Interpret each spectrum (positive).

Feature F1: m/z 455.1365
69.045 5 C3H5N2+
99.068 50
100.071 11
146.060 12 C9H8NO+
147.068 9 C6H12ClN2+
173.083 16 C8H14ClN2+
189.102 48 C11H13N2O+
191.118 7 C11H15N2O+
245.080 5 C14H13O4+
246.084 7
274.079 4
302.146 8
330.133 21 C18H20NO5+
331.137 48
386.196 9
387.199 60
399.174 9
455.137 100 C24H24ClN2O5+ (precursor)
Call: Tentative composition C24H24ClN2O5+. (p = 0.59). Observed at 297 s.

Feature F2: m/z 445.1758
191.118 42 C11H15N2O+
227.070 100 C14H11O3+
255.065 27 C15H11O4+
445.176 19 C26H25N2O5+ (precursor)
Call: [M+H]+ of C26H24N2O5; probably Cc1coc2cc3oc(=O)c(CC(=O)N4CC5CC(C4)c4cccc(=O)n4C5)c(C)c3cc12 or a near isomer. (p = 0.74). Observed at 301 s.
Possible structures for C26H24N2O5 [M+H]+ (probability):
Cc1coc2cc3oc(=O)c(CC(=O)N4CC5CC(C4)c4cccc(=O)n4C5)c(C)c3cc12, p=23%
other, p=77%

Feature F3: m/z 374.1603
70.065 5 C4H8N+
82.065 29 C5H8N+
84.081 11 C5H10N+
112.076 15 C6H10NO+
126.091 8 C7H12NO+
128.070 88 C6H10NO2+
130.086 22 C6H12NO2+
142.086 27 C7H12NO2+
170.081 30 C8H12NO3+
171.089 5
176.083 6
189.091 15 C12H13O2+
204.078 4
217.086 32 C13H13O3+
245.081 29 C14H13O4+
328.154 6 C19H22NO4+
356.149 5 C20H22NO5+
374.158 100 C20H24NO6+ (precursor)
Call: [M+H]+ of C20H23NO6; probably Cc1c(C)c2ccc(OCC(=O)N3CCC(C(=O)O)CC3)c(C)c2oc1=O or a near isomer. Class: Coumarins and derivatives. (p = 0.72). Observed at 303 s.

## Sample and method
MS platform: Q Exactive
Preparation in this study: Natural product library mixture, with and without UV exposure, analysed by LC-MS on a Q Exactive.
Material: natural products mixture
Treatment: no UV (control)
Study: NIH Natural products mixture exposed to UV light
Tags: Natural Products
